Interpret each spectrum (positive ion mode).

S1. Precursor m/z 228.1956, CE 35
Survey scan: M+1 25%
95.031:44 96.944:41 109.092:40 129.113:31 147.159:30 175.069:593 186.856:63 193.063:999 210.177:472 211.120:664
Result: Best ion formula, uncertain: C13H26NO2+. A better scan would help confirm this. Much of the strong signal is not assigned to this ion. Observed at 4257 s.

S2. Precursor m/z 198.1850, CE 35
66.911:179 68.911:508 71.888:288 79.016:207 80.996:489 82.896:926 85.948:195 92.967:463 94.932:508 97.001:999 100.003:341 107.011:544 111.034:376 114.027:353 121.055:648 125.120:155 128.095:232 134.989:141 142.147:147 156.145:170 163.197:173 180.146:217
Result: Best ion formula, uncertain: C12H24NO+. Much of the strong signal is not assigned to this ion. Observed at 4257 s.

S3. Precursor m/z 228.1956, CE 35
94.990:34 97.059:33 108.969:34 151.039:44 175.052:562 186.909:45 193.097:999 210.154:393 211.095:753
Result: Best ion formula, uncertain: C13H26NO2+. A better scan would help confirm this. Much of the strong signal is not assigned to this ion. Observed at 4259 s.

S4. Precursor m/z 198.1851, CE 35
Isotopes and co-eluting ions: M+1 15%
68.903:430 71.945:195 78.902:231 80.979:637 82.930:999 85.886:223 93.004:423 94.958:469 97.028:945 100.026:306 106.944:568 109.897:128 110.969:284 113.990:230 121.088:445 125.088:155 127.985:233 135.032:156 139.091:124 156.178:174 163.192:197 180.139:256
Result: Best ion formula, uncertain: C12H24NO+. Much of the strong signal is not assigned to this ion. Observed at 4260 s.

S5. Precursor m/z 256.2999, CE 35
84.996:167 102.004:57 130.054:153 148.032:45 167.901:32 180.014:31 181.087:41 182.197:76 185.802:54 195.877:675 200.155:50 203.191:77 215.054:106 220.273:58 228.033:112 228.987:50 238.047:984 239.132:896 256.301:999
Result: Best ion formula, uncertain: C17H38N+. Much of the strong signal is not assigned to this ion. Observed at 4265 s.

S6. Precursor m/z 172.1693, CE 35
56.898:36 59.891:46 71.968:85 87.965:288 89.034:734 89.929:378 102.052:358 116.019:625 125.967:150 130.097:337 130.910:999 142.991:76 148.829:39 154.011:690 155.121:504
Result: Best ion formula, uncertain: C10H22NO+. Much of the strong signal is not assigned to this ion. Observed at 4265 s.

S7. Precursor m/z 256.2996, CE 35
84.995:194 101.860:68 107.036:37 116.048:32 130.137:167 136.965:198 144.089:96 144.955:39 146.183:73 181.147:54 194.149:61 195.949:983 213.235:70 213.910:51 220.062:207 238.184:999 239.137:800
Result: Best ion formula, uncertain: C17H38N+. Much of the strong signal is not assigned to this ion. Observed at 4267 s.

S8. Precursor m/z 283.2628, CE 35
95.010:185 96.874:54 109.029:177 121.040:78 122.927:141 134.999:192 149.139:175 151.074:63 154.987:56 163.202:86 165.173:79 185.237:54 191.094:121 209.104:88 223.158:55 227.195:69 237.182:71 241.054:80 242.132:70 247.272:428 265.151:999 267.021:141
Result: Best ion formula, uncertain: C18H35O2+. Much of the strong signal is not assigned to this ion. Observed at 4268 s.

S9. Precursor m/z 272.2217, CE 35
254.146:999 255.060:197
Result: Best ion formula, uncertain: C15H30NO3+. Much of the strong signal is not assigned to this ion. Observed at 4276 s.

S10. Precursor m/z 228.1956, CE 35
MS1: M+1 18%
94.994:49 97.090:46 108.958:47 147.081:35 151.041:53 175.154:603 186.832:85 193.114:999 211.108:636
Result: Best ion formula, uncertain: C13H26NO2+. A better scan would help confirm this. Much of the strong signal is not assigned to this ion. Observed at 4281 s.

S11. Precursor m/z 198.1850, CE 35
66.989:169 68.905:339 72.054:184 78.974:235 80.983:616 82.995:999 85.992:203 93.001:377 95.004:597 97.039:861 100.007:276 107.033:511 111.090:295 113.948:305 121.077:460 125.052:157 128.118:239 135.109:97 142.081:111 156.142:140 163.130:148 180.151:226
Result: Best ion formula, uncertain: C12H24NO+. Much of the strong signal is not assigned to this ion. Observed at 4281 s.

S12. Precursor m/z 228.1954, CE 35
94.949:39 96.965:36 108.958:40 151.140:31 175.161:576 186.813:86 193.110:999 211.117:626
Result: Best ion formula, uncertain: C13H26NO2+. Much of the strong signal is not assigned to this ion. The spectrum may be mixed. Observed at 4283 s.

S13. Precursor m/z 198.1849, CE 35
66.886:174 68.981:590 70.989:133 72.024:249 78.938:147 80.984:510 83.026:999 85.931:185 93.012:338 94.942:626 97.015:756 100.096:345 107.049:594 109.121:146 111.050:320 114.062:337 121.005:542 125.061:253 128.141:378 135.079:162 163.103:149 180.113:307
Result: Best ion formula, uncertain: C12H24NO+. Much of the strong signal is not assigned to this ion. The spectrum may be mixed. Observed at 4284 s.

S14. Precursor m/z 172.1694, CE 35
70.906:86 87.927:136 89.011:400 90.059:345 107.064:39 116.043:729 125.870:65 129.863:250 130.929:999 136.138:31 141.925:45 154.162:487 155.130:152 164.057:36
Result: Best ion formula, uncertain: C10H22NO+. Much of the strong signal is not assigned to this ion. The spectrum may be mixed. Observed at 4300 s.

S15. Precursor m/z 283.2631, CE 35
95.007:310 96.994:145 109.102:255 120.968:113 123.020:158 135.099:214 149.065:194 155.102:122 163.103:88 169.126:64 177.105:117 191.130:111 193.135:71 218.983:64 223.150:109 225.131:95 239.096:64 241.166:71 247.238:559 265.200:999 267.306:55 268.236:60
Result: Best ion formula, uncertain: C18H35O2+. Much of the strong signal is not assigned to this ion. Observed at 4303 s.

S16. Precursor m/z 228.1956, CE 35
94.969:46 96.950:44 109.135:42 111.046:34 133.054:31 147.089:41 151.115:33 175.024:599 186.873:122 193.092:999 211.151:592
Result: Best ion formula, uncertain: C13H26NO2+. Much of the strong signal is not assigned to this ion. Observed at 4308 s.

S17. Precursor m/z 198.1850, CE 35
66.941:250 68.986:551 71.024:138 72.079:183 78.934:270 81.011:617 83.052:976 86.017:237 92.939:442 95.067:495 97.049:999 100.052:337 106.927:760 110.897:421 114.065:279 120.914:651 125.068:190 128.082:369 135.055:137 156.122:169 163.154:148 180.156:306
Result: Best ion formula, uncertain: C12H24NO+. Much of the strong signal is not assigned to this ion. The spectrum may be mixed. Observed at 4310 s.

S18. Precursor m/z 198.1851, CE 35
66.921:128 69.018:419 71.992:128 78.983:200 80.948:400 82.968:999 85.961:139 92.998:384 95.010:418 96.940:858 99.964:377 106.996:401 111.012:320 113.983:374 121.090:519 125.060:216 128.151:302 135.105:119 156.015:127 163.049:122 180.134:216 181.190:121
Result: Best ion formula, uncertain: C12H24NO+. Much of the strong signal is not assigned to this ion. Observed at 4313 s.

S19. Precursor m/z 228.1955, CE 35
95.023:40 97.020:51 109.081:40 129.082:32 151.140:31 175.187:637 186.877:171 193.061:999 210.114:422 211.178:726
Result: Best ion formula, uncertain: C13H26NO2+. Much of the strong signal is not assigned to this ion. The spectrum may be mixed. Observed at 4313 s.

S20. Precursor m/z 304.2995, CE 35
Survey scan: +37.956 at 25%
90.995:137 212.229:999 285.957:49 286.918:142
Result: Best ion formula, uncertain: C21H38N+. Much of the strong signal is not assigned to this ion. Observed at 4317 s.

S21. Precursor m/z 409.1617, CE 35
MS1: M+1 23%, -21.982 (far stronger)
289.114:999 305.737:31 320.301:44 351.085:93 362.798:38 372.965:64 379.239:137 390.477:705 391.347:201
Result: Best ion formula, uncertain: C22H26NaO6+. Much of the strong signal is not assigned to this ion. Observed at 4361 s.

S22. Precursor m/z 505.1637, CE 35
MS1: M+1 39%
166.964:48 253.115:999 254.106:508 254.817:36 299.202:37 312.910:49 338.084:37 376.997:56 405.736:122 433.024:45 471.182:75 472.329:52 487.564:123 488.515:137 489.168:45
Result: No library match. Candidate ion formulas, none certain: C24H29N2O8S+ 0.09. Observed at 4378 s.

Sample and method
Mass spectrometer: LTQ-FT (Thermo Fisher Scientific)
Run details: blank injection
Title: LC-MS analysis of parsley
